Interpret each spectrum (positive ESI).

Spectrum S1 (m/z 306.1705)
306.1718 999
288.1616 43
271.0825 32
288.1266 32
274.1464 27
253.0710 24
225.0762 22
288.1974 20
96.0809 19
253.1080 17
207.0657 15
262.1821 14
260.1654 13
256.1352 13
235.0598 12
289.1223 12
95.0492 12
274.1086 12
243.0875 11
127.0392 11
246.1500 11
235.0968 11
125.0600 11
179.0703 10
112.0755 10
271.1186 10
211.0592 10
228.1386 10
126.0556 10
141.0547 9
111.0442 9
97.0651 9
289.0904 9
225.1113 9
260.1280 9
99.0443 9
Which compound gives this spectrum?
Ion formula C17H24NO4+; adduct and structure open. Elutes at 43 s.

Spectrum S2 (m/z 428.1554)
393.1237 999
347.1144 790
375.1082 758 C19H19O8+ (loss of 2 H2O + NH3)
393.0814 581
411.1366 565
329.1030 524 C18H17O6+ (loss of CH9NO4)
347.0761 355 C17H15O8+ (loss of C2H11NO2)
365.1285 339
301.1080 273 C17H17O5+
411.0899 255
311.0911 242 C18H15O5+
357.0973 238 C19H17O7+ (loss of H9NO3)
428.1589 224 C19H26NO10+ (precursor)
97.0286 222 C5H5O2+
255.1019 191 C16H15O3+
285.1127 186 C17H17O4+
383.1432 186
375.0701 185
287.0907 180 C16H15O5+
283.0966 179 C17H15O4+
410.1071 173
319.1187 172 C17H19O6+
301.0716 168 C16H13O6+
99.0442 164 C5H7O2+
257.1176 159 C16H17O3+
329.1396 158
333.0997 158
213.0918 158 C14H13O2+
239.1070 155 C16H15O2+
257.0802 149
375.1458 149
201.0921 146 C13H13O2+
229.0863 140 C14H13O3+
365.0853 140
191.0710 137 C11H11O3+
268.1387 136
What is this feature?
Ion C19H26NO10+, likely [M+NH4]+ of C19H22O10; structure open. Estimated probability 0.95. Elutes at 47 s.

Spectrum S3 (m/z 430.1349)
395.0922 999
349.0923 697 C17H17O8+ (loss of CH7NO3)
377.1246 658
377.0862 626 C18H17O9+ (loss of 2 H2O + NH3)
413.1043 604
395.1367 551
331.1187 517
367.1036 512 C17H19O9+ (loss of CH5NO2)
331.0813 484 C17H15O7+ (loss of CH9NO4)
349.1293 393
359.1133 382
259.0968 324 C15H15O4+
303.0861 318 C16H15O6+
321.0971 288 C16H17O7+
285.1129 280 C17H17O4+
313.1069 263
285.0759 260 C16H13O5+
99.0442 238 C5H7O2+
111.0442 235 C6H7O2+
243.1022 233 C15H15O3+
97.0286 227 C5H5O2+
127.0388 227 C6H7O3+
257.0810 222 C15H13O4+
241.0862 214 C15H13O3+
303.1233 213 C17H19O5+
335.0761 200 C16H15O8+ (loss of C2H9NO3)
275.0921 195 C15H15O5+
261.0762 186 C14H13O5+
229.0858 185 C14H13O3+
257.1178 180 C16H17O3+
305.1029 178 C16H17O6+
289.0706 174 C15H13O6+
359.0755 170 C18H15O8+ (loss of H9NO3)
231.1016 167 C14H15O3+
269.1178 165 C17H17O3+
367.1438 164
Which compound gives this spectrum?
Ion C18H24NO11+, likely [M+NH4]+ of C18H20O11; structure open. Estimated probability 0.94. Elutes at 46 s.

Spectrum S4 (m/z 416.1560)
381.1199 999
363.1092 976 C18H19O8+ (loss of 2 H2O + NH3)
335.1143 746
317.1035 625 C17H17O6+ (loss of CH9NO4)
381.0822 482
345.0985 453 C18H17O7+ (loss of H9NO3)
399.1332 432
335.0770 396 C16H15O8+ (loss of C2H11NO2)
289.1086 370
353.0889 354
299.0924 323 C17H15O5+
111.0443 299 C6H7O2+
271.0975 289 C16H15O4+
141.0552 283 C7H9O3+
317.0665 282 C16H13O7+ (loss of C2H13NO3)
321.0989 271
127.0389 268 C6H7O3+
273.1131 265 C16H17O4+
363.0711 260
99.0443 259 C5H7O2+
87.0444 249 C4H7O2+
97.0284 242 C5H5O2+
159.0659 236 C7H11O4+
363.1465 236
201.0916 228 C13H13O2+
353.1263 221
85.0285 220 C4H5O2+
243.1019 214 C15H15O3+
289.0726 212
229.0862 207
227.1065 205 C15H15O2+
399.0923 199
307.1192 198
303.0885 195
299.1297 194
345.1345 193
Which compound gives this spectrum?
Ion C18H26NO10+, likely [M+NH4]+ of C18H22O10; structure open. Estimated probability 0.96. Elutes at 46 s.

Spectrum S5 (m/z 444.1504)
409.1156 999
391.1016 774 C19H19O9+ (loss of 2 H2O + NH3)
363.1091 713 C18H19O8+ (loss of CH7NO3)
345.0982 589 C18H17O7+ (loss of CH9NO4)
427.1282 393
317.1035 384 C17H17O6+
381.1178 380 C18H21O9+ (loss of CH5NO2)
373.0886 330
391.1431 298
345.1358 273
97.0285 270 C5H5O2+
301.1085 260 C17H17O5+
299.0925 252 C17H15O5+
327.0880 242
363.0711 227 C17H15O9+ (loss of C2H11NO2)
335.1125 214 C17H19O7+
111.0447 211 C6H7O2+
255.1030 191
349.0950 188
85.0290 186 C4H5O2+
373.1291 182
127.0397 182 C6H7O3+
327.1240 178
355.1201 173
257.0818 173
303.0881 171
317.0667 162 C16H13O7+
409.0756 162
391.0644 160
243.1031 157
271.0977 157 C16H15O4+
99.0447 149 C5H7O2+
273.1133 149 C16H17O4+
245.0817 143 C14H13O4+
215.1078 143 C14H15O2+
285.0772 141 C16H13O5+
What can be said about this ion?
Ion C19H26NO11+, likely [M+NH4]+ of C19H22O11; structure open. Estimated probability 0.97. Elutes at 47 s.

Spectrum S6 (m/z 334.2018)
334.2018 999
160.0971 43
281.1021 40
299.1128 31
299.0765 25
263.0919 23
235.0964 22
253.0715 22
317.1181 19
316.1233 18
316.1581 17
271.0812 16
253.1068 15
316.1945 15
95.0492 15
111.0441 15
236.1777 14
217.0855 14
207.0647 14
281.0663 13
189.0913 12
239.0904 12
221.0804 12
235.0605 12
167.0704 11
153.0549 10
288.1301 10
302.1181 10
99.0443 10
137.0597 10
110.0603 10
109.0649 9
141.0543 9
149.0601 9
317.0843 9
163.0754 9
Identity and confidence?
Ion formula probably C19H28NO4+. A better scan would help confirm this. Elutes at 44 s.

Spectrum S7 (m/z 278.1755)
278.1756 999 C16H24NO3+ (precursor)
260.0925 56
260.1293 51
158.0815 42 C7H12NO3+
260.1656 30 C16H22NO2+ (loss of H2O)
232.1332 23 C14H18NO2+ (loss of C2H6O)
246.1126 20
218.1182 16 C13H16NO2+ (loss of C3H8O)
234.1466 15
243.0863 14
197.0817 14
160.1122 13 C11H14N+
225.0760 12
232.0974 12
261.1265 11
190.0863 11 C11H12NO2+ (loss of C5H12O)
216.1385 11 C14H18NO+ (loss of C2H6O2)
179.0702 11 C10H11O3+ (loss of C6H13N)
99.0441 10 C5H7O2+
204.1019 9 C12H14NO2+ (loss of C4H10O)
151.0753 9 C9H11O2+
110.0602 9 C6H8NO+
100.0760 9 C5H10NO+
83.0493 9 C5H7O+
214.1235 9 C14H16NO+ (loss of C2H8O2)
161.0964 9 C11H13O+
113.0598 8 C6H9O2+
95.0491 8 C6H7O+
126.0552 8 C6H8NO2+
109.0651 8 C7H9O+
138.0548 8 C7H8NO2+
111.0442 8 C6H7O2+
124.0762 8 C7H10NO+
125.0601 8 C7H9O2+
225.1123 8
261.0942 8
What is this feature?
Ion formula probably C16H24NO3+. Estimated probability 0.85. Elutes at 44 s.

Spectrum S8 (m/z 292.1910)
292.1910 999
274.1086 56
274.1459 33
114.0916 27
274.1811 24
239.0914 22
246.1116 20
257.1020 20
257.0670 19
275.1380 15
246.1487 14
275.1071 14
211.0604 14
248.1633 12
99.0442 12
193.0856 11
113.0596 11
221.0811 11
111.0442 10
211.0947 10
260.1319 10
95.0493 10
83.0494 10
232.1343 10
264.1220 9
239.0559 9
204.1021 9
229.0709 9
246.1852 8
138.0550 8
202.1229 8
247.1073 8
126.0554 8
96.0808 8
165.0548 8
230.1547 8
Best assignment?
Ion formula probably C17H26NO3+. A better scan would help confirm this. Elutes at 43 s.

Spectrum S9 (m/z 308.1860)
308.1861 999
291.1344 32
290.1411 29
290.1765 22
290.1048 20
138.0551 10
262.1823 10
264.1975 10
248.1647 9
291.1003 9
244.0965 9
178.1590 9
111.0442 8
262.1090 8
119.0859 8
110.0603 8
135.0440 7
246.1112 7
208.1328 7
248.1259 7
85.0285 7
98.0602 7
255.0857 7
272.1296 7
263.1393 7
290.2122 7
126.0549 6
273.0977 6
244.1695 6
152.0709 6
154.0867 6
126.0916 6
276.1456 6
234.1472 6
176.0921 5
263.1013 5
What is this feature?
Ion formula C17H26NO4+; adduct and structure open. A better scan would help confirm this. Elutes at 42 s.

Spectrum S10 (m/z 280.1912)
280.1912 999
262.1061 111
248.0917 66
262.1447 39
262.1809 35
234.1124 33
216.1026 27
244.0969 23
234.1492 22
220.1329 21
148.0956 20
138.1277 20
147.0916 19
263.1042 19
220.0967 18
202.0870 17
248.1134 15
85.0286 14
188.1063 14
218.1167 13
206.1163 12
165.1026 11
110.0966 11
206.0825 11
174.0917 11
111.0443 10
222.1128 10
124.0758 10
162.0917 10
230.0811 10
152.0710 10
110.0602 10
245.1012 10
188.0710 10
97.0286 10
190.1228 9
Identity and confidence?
Ion formula C16H26NO3+; adduct and structure open. A better scan would help confirm this. Elutes at 44 s.

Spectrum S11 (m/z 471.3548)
471.3548 999 C24H47N4O5+ (precursor)
100.1122 279 C6H14N+
210.1492 202 C12H20NO2+
209.1651 148 C12H21N2O+
453.3441 94 C24H45N4O4+ (loss of H2O)
228.1598 72 C12H22NO3+
227.1758 64 C12H23N2O2+
245.1863 52 C12H25N2O3+
114.0915 46 C6H12NO+
182.1543 40 C11H20NO+
358.2706 30 C18H36N3O4+
343.3075 24 C18H39N4O2+
337.2126 24
128.0708 24 C6H10NO2+
226.1917 23 C12H24N3O+
435.3330 23 C24H43N4O3+ (loss of 2 H2O)
326.2809 17 C18H36N3O2+
341.2446 16 C18H33N2O4+
83.0857 14 C6H11+
336.2285 14
111.0442 14 C6H7O2+
96.0809 12 C6H10N+
140.0709 12 C7H10NO2+
117.1387 12 C6H17N2+
322.2491 12 C18H32N3O2+
340.2599 11
436.1307 10
139.0868 8
355.2224 8
454.1366 7
418.1153 6
100.0759 6
454.3263 6
127.0865 6
Best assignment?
[M+H]+ of C24H46N4O5; a weak lead is NCCCCCCNC(=O)CCCCC(=O)NCCCCCCNC(=O)CCCCC(=O)O or something close to it. Estimated probability 0.52. Elutes at 42 s.
Structure candidates for C24H46N4O5 [M+H]+, most likely first: NCCCCCCNC(=O)CCCCC(=O)NCCCCCCNC(=O)CCCCC(=O)O: 23%; not listed: 77%

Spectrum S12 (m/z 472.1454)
437.1049 999
419.0887 655
100.1122 642
391.0992 552
373.0919 487 C19H17O8+ (loss of CH9NO4)
345.0977 396 C18H17O7+
210.1489 380 C12H20NO2+
409.1127 379 C19H21O10+ (loss of CH5NO2)
211.1521 364
373.1293 359
419.1479 351
455.1135 321
454.3468 276
101.1156 273
327.0870 266 C18H15O6+
97.0286 258 C5H5O2+
401.1287 247
355.1172 237
111.0443 233 C6H7O2+
401.0786 233
355.0813 232 C19H15O7+
209.1653 211
99.0442 208 C5H7O2+
85.0284 201 C4H5O2+
210.1685 199
127.0394 192 C6H7O3+
391.1406 190
329.1020 190 C18H17O6+
363.1084 183 C18H19O8+
285.1119 170 C17H17O4+
228.1607 166
345.1342 163 C19H21O6+
283.0970 162 C17H15O4+
213.0919 162 C14H13O2+
255.1008 153
327.1237 150 C19H19O5+
Identity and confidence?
Ion formula probably C20H26NO12+. Estimated probability 0.82. Elutes at 45 s.

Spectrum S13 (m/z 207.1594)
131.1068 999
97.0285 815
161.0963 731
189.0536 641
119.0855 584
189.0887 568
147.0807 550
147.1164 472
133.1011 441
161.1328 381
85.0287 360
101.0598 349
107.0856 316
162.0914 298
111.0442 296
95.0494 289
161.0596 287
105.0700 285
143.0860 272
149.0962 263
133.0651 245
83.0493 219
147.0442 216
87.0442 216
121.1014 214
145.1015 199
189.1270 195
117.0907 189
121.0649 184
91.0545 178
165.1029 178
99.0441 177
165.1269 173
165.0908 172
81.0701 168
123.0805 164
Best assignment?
Small ions: 131.1068 C7H15O2+, 117.0907 C6H13O2+. No formula scored well. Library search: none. Elutes at 50 s.

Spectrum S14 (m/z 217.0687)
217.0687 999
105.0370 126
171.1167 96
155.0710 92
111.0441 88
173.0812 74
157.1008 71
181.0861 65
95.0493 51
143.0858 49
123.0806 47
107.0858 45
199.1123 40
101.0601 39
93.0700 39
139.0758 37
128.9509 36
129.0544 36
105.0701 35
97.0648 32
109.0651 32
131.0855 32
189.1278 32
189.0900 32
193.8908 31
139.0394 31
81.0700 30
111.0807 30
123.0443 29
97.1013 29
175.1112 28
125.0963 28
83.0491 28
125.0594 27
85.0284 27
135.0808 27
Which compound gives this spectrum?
Ion formula probably C7H14NaO6+. A better scan would help confirm this. Elutes at 49 s.

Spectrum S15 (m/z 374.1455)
85.0286 999 C4H5O2+
127.0390 900 C6H7O3+
145.0498 641 C6H9O4+
339.1085 616 C16H19O8+ (loss of H2O + NH3)
321.0974 558 C16H17O7+ (loss of 2 H2O + NH3)
97.0285 431 C5H5O2+
293.1028 428 C15H17O6+ (loss of CH7NO3)
275.0918 371 C15H15O5+ (loss of CH9NO4)
357.1194 345 C16H21O9+ (loss of NH3)
339.0709 312
163.0606 306 C6H11O5+
99.0441 295 C5H7O2+
91.0392 258 C3H7O3+
311.1138 247 C15H19O7+ (loss of CH5NO2)
303.0869 235 C16H15O6+ (loss of H9NO3)
229.0867 229 C14H13O3+
293.0669 199 C14H13O7+ (loss of C2H11NO2)
247.0970 197 C14H15O4+
321.1338 166
357.0804 162
303.1239 149
311.0761 146 C14H15O8+ (loss of C2H9NO)
265.1076 143 C14H17O5+
231.1016 140 C14H15O3+
177.0763 136 C7H13O5+
141.0546 136 C7H9O3+
261.0768 134 C14H13O5+
233.0811 133 C13H13O4+
111.0445 129 C6H7O2+
205.0866 127 C12H13O3+
321.0611 126
159.0805 123 C11H11O+
201.0912 121 C13H13O2+
87.0443 120 C4H7O2+
339.1450 119
279.0867 119 C14H15O6+ (loss of C2H9NO3)
Identity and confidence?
Ion formula probably C16H24NO9+. Estimated probability 0.88. Elutes at 47 s.

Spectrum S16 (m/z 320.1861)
320.1863 999 C18H26NO4+ (precursor)
230.1544 43 C15H20NO+ (loss of C3H6O3)
267.0868 29
302.1416 27
285.0971 26
258.1496 23 C16H20NO2+ (loss of C2H6O2)
302.1762 23 C18H24NO3+ (loss of H2O)
239.0916 18
221.0808 16 C12H13O4+ (loss of C6H13N)
206.0500 15
249.0765 15
176.1434 14 C12H18N+
276.1612 14
302.1072 11
246.1503 11
303.1056 10
99.0443 10 C5H7O2+
111.0442 10 C6H7O2+
141.0549 10 C7H9O3+
303.1315 9
95.0491 9 C6H7O+
225.0762 9
220.1336 8 C13H18NO2+
288.1611 8
179.0692 8
127.0391 8 C6H7O3+
83.0494 8 C5H7O+
151.0756 8 C9H11O2+
203.0692 8
153.0547 8 C8H9O3+
193.0866 8 C11H13O3+
257.1010 8
267.1226 8
109.0651 8 C7H9O+
137.0601 7 C8H9O2+
202.1232 7 C13H16NO+
Which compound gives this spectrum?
Ion formula probably C18H26NO4+. A better scan would help confirm this. Estimated probability 0.83. Elutes at 43 s.

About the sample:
Source given for the study: environmental samples
Instrument: Q Exactive
Study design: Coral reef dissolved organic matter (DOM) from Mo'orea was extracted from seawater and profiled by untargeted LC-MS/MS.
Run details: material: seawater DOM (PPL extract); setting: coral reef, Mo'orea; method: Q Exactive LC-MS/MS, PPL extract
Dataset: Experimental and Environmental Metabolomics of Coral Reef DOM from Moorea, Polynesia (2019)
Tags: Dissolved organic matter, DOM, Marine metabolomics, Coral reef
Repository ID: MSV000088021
